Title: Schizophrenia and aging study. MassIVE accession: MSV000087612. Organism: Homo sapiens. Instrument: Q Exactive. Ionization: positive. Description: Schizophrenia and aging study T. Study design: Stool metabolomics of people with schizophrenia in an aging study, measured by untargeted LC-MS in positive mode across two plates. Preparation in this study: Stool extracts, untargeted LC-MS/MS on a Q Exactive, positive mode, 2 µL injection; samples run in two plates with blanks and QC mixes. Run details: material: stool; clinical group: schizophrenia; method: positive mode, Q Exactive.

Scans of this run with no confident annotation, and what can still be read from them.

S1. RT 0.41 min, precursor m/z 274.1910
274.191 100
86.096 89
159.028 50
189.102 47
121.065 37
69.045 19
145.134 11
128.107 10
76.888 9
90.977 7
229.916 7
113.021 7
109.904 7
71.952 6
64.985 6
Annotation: Small ions: 145.134 C7H17N2O+, 128.107 C7H14NO+, 121.065 C8H9O+, 86.096 C5H12N+, 69.045 C3H5N2+. Commonly read as 86.096 (leucine or isoleucine immonium), though other structures fit. Formula: undetermined. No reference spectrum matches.

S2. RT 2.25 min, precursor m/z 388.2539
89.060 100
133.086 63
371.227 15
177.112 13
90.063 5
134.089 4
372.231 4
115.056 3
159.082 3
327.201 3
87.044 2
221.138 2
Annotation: [M+NH4]+ of C16H34O9, probably Octaethylene glycol, OCCOCCOCCOCCOCCOCCOCCOCCO. Estimated probability 0.89.
Candidates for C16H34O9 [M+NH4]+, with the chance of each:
Octaethylene glycol, OCCOCCOCCOCCOCCOCCOCCOCCO (0.89)
something else (0.11)
Fragment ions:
89.060 = C4H9O2+ (*CCOCCO)
133.086 = C6H13O3+ (*CCOCCOCCO)
177.112 = C8H17O4+ (*CCOCCOCCOCCO)
371.227 = C16H35O9+

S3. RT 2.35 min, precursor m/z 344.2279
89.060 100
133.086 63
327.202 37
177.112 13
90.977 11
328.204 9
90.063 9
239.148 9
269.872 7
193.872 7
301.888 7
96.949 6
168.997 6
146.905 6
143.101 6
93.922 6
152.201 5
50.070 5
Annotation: [M+NH4]+ of C14H30O8, probably heptaethylene glycol, OCCOCCOCCOCCOCCOCCOCCO. This scan alone may not settle the call. Estimated probability 0.88.
Candidates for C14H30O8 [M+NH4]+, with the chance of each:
heptaethylene glycol, OCCOCCOCCOCCOCCOCCOCCO (0.88)
something else (0.12)
Fragment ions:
89.060 = C4H9O2+ (*CCOCCO)
133.086 = C6H13O3+ (*CCOCCOCCO)
177.112 = C8H17O4+ (*CCOCCOCCOCCO)
239.148 = C10H23O6+ (*OCCOCCOCCOCCOCCO)
327.202 = C14H31O8+

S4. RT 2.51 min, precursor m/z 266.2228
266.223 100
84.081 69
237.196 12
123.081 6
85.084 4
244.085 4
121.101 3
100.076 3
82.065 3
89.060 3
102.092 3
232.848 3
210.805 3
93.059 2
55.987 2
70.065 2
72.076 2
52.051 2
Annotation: Tentative composition C15H28N3O+. Estimated probability 0.61.
Fragment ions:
82.065 = C5H8N+
84.081 = C5H10N+
100.076 = C5H10NO+
121.101 = C9H13+
123.081 = C8H11O+
237.196 = C14H25N2O+
266.223 = precursor

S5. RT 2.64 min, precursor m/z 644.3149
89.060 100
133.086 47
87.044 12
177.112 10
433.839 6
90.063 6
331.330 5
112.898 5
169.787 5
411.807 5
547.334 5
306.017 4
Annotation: [M+NH4]+ of C24H50O16S; best candidate, uncertain: O=S(=O)(O)OCCOCCOCCOCCOCCOCCOCCOCCOCCOCCOCCOCCO. Estimated probability 0.61.
Candidates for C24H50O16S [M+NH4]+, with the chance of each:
O=S(=O)(O)OCCOCCOCCOCCOCCOCCOCCOCCOCCOCCOCCOCCO (0.61)
something else (0.39)
Fragment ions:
87.044 = C4H7O2+
89.060 = C4H9O2+
133.086 = C6H13O3+
177.112 = C8H17O4+
547.334 = C24H51O13+

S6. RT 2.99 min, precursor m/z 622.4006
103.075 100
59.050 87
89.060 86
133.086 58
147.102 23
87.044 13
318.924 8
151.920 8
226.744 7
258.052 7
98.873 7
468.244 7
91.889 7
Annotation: [M+NH4]+ of C27H56O14; best candidate, uncertain: COCCOCCOCCOCCOCCOCCOCCOCCOCCOCCOCCOCCOCCO. Class: Organooxygen compounds. Estimated probability 0.64.
Candidates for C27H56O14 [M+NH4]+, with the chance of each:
COCCOCCOCCOCCOCCOCCOCCOCCOCCOCCOCCOCCOCCO (0.64)
something else (0.36)
Fragment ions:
59.050 = C3H7O+
87.044 = C4H7O2+
89.060 = C4H9O2+
103.075 = C5H11O2+
133.086 = C6H13O3+
147.102 = C7H15O3+

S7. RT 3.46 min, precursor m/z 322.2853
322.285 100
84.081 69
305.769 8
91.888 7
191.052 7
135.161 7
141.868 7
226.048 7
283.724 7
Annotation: Likely formula C19H35N3O ([M+H]+, ion C19H36N3O+). Estimated probability 0.74.
Fragment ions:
84.081 = C5H10N+
322.285 = precursor

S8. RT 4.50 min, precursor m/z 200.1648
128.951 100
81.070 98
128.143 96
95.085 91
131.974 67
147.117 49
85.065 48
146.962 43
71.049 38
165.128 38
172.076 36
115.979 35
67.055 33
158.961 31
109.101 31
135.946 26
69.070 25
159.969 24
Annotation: Ion formula C11H22NO2+; adduct and structure open. Estimated probability 0.96.
Fragment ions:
67.055 = C5H7+
69.070 = C5H9+
71.049 = C4H7O+
81.070 = C6H9+
85.065 = C5H9O+
95.085 = C7H11+
109.101 = C8H13+
147.117 = C11H15+
165.128 = C11H17O+

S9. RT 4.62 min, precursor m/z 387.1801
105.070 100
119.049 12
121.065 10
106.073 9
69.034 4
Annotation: [M+H]+ of C22H26O6; best candidate, uncertain: Cc1ccc(C2OC3COC(c4ccc(C)cc4)OC3C(C(O)CO)O2)cc1. Estimated probability 0.51.
Candidates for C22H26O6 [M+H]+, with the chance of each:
Cc1ccc(C2OC3COC(c4ccc(C)cc4)OC3C(C(O)CO)O2)cc1 (0.51)
Cc1ccc(C2OCC(C3OC(c4ccc(C)cc4)OC3C(O)CO)O2)cc1 (0.05)
Cc1ccc(C2OCC(C(O)C(O)C3COC(c4ccc(C)cc4)O3)O2)cc1 (0.04)
something else (0.40)
Fragment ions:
105.070 = C8H9+
119.049 = C8H7O+
121.065 = C8H9O+

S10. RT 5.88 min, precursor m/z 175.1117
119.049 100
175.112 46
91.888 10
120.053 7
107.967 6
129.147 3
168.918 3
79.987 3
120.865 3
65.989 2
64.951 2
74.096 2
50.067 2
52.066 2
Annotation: Tentative composition C12H15O+. Possibly formed in the source. Estimated probability 0.78.
Fragment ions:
119.049 = C8H7O+
175.112 = precursor

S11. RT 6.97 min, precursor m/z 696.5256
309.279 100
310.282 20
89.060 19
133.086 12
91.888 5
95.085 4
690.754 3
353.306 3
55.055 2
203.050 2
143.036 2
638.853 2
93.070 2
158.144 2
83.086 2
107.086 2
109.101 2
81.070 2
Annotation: [M+NH4]+ of C36H70O11; a weak lead is CCCCCCCCC=CCCCCCCCC(=O)OCCOCCOCCOCCOCCOCCOCCOCCOCCO or something close to it. Estimated probability 0.64.
Candidates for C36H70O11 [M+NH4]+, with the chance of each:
CCCCCCCCC=CCCCCCCCC(=O)OCCOCCOCCOCCOCCOCCOCCOCCOCCO (0.64)
something else (0.36)
Fragment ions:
89.060 = C4H9O2+
133.086 = C6H13O3+
309.279 = C20H37O2+

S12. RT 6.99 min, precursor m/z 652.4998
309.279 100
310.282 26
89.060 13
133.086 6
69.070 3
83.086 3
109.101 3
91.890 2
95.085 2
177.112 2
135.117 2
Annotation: [M+NH4]+ of C34H66O10; a weak lead is CCCCCCCCC=CCCCCCCCC(=O)OCCOCCOCCOCCOCCOCCOCCOCCO or something close to it. Estimated probability 0.59.
Candidates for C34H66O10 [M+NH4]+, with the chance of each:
CCCCCCCCC=CCCCCCCCC(=O)OCCOCCOCCOCCOCCOCCOCCOCCO (0.59)
something else (0.41)
Fragment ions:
309.279 = C20H37O2+

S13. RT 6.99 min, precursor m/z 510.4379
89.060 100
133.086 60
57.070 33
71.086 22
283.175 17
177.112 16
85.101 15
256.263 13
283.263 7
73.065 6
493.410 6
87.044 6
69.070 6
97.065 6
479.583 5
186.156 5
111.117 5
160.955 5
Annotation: [M+NH4]+ of C27H56O7; a weak lead is CCCCCCCCCCCCCCCOCCOCCOCCOCCOCCOCCO or something close to it. Estimated probability 0.63.
Candidates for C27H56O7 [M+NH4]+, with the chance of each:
CCCCCCCCCCCCCCCOCCOCCOCCOCCOCCOCCO (0.63)
something else (0.37)
Fragment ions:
57.070 = C4H9+
69.070 = C5H9+
71.086 = C5H11+
73.065 = C4H9O+
85.101 = C6H13+
87.044 = C4H7O2+
97.065 = C6H9O+
111.117 = C8H15+
256.263 = C16H34NO+
283.175 = C12H27O7+
493.410 = C27H57O7+

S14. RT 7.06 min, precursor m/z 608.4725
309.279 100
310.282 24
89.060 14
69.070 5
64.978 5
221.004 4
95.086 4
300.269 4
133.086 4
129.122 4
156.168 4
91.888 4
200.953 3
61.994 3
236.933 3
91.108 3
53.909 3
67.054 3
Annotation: Small ions: 89.060 C4H9O2+. Ranked ion formulas (unconfirmed): C32H66NO9+, score 0.33. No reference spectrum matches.

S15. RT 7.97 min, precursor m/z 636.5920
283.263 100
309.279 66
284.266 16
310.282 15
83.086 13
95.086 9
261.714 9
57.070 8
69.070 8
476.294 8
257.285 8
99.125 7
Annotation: Likely formula C40H78NO4 ([M]+, ion C40H78NO4+). Class: Fatty Acyls. Estimated probability 0.83.
Candidates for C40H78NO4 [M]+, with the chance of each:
CCCCCCCCC=CCCCCCCCC(=O)OCC[N+](C)(C)CCOC(=O)CCCCCCCCCCCCCCC (in silico) (0.21)
something else (0.79)
Fragment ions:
57.070 = C4H9+
69.070 = C5H9+
83.086 = C6H11+
95.086 = C7H11+
283.263 = C18H35O2+
309.279 = C20H37O2+

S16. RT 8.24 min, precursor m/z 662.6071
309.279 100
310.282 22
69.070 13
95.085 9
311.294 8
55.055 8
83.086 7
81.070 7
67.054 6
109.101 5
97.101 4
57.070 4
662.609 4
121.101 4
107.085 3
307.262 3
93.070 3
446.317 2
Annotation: Likely formula C42H80NO4 ([M]+, ion C42H80NO4+). Estimated probability 0.81.
Candidates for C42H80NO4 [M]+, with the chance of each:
dimethyl-bis[2-[(Z)-octadec-9-enoyl]oxyethyl]azanium, CCCCCCCCC=CCCCCCCCC(=O)OCC[N+](C)(C)CCOC(=O)CCCCCCCC=CCCCCCCCC (0.47)
something else (0.53)
Fragment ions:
55.055 = C4H7+
57.070 = C4H9+
67.054 = C5H7+
69.070 = C5H9+
81.070 = C6H9+
83.086 = C6H11+
95.085 = C7H11+
97.101 = C7H13+
109.101 = C8H13+
309.279 = C20H37O2+
311.294 = C20H39O2+
662.609 = precursor
